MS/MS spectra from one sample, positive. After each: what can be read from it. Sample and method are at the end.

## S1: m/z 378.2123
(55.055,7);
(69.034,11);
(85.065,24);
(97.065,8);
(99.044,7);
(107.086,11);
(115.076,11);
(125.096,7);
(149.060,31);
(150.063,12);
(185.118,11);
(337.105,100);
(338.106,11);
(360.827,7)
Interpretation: Small ions: 115.076 C6H11O2+, 107.086 C8H11+, 99.044 C5H7O2+, 97.065 C6H9O+, 69.034 C4H5O+, 55.055 C4H7+. Formula: undetermined. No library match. Retention time: 4.0 min.

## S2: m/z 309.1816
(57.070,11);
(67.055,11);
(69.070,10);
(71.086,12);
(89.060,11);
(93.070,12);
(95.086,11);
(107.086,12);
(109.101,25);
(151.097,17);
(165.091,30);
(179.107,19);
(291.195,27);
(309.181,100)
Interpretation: Tentative composition C19H26NaO2+. This ion alone may not settle the call. Estimated probability 0.88. Retention time: 4.3 min.
Fragment ions: 309.181 = precursor; 179.107 = C11H15O2+ loss of C8H11Na; 165.091 = C10H13O2+ loss of C9H13Na; 109.101 = C8H13+; 107.086 = C8H11+; 95.086 = C7H11+; 93.070 = C7H9+; 71.086 = C5H11+; 69.070 = C5H9+; 67.055 = C5H7+; 57.070 = C4H9+

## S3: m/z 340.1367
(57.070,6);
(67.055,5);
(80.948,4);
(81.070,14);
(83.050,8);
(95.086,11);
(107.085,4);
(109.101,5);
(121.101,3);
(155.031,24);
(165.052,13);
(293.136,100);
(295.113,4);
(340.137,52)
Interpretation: Small ions: 109.101 C8H13+, 95.086 C7H11+, 83.050 C5H7O+, 81.070 C6H9+, 67.055 C5H7+, 57.070 C4H9+. Ranked ion formulas (unconfirmed): C14H23NNaO7+ (90% of fragment height). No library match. Retention time: 3.5 min.

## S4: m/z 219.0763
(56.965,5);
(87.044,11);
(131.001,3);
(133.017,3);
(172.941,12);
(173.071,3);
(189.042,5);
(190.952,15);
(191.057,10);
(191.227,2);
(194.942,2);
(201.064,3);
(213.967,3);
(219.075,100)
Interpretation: Tentative composition C11H11N2O3+. This ion alone may not settle the call. Retention time: 0.6 min.

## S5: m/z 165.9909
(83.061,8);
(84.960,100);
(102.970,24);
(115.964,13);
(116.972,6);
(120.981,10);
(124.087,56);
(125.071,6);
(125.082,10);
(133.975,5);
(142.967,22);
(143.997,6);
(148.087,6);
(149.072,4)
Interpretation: Reads as inorganic or metal-containing ion. This scan alone may not settle the call. Estimated probability 0.78. Retention time: 8.3 min.

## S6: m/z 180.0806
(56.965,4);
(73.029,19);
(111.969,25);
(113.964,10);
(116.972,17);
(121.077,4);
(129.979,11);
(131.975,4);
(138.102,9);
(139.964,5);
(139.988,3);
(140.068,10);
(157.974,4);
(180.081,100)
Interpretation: Small ions: 73.029 C3H5O2+. Formula: undetermined. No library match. Retention time: 4.7 min.

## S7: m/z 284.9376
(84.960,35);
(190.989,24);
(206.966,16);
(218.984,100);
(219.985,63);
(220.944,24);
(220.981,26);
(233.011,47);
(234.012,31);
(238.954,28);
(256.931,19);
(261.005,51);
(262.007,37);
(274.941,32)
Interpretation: Reads as inorganic or metal-containing ion. Estimated probability 0.65. Retention time: 0.3 min.

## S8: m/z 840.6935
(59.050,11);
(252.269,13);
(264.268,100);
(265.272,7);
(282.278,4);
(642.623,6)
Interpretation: A weak lead: HexCer 43:2;O3, C49H93NO9, [M+H]+. Estimated probability 0.63. Retention time: 6.6 min.
Fragment ions: 264.268 = C18H34N+; 252.269 = C17H34N+; 59.050 = C3H7O+

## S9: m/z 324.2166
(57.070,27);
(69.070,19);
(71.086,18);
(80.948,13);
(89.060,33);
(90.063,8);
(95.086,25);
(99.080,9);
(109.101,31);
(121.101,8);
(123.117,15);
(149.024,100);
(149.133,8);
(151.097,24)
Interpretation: C18H30NO4+; most likely C18H26O4 as [M+NH4]+. No structure assigned. Estimated probability 1.00. Retention time: 4.7 min.
Fragment ions: 151.097 = C6H15O4+ loss of C12H15N; 149.133 = C11H17+ loss of C7H13NO4; 149.024 = C8H5O3+ loss of C10H25NO; 123.117 = C9H15+; 121.101 = C9H13+; 109.101 = C8H13+; 99.080 = C6H11O+; 95.086 = C7H11+; 71.086 = C5H11+; 69.070 = C5H9+; 57.070 = C4H9+
Ranked candidates for C18H26O4 [M+NH4]+: Dipentyl phthalate, CCCCCOC(=O)c1ccccc1C(=O)OCCCCC: 16%; CC(C)COC(=O)c1ccccc1C(=O)OC(C)CC(C)C: 3%; CC(C)CCCOC(=O)c1ccccc1C(=O)OCC(C)C: 3%; CCCCOC(=O)c1ccccc1C(=O)OC(CC)C(C)C: 3%; not listed: 75%

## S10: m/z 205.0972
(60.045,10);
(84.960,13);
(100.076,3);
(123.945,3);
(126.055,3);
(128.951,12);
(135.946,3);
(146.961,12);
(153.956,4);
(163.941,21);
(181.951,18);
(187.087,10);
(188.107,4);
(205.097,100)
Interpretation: Tentative composition C11H13N2O2+. This spectrum alone may not be enough to confirm it. Retention time: 0.5 min.

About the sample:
Source given for the study: environmental samples
Acquired on: Q Exactive
Preparation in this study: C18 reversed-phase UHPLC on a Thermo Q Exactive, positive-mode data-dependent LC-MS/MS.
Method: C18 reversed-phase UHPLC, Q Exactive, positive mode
Dataset: EMP 500 Metabolomics
Tags: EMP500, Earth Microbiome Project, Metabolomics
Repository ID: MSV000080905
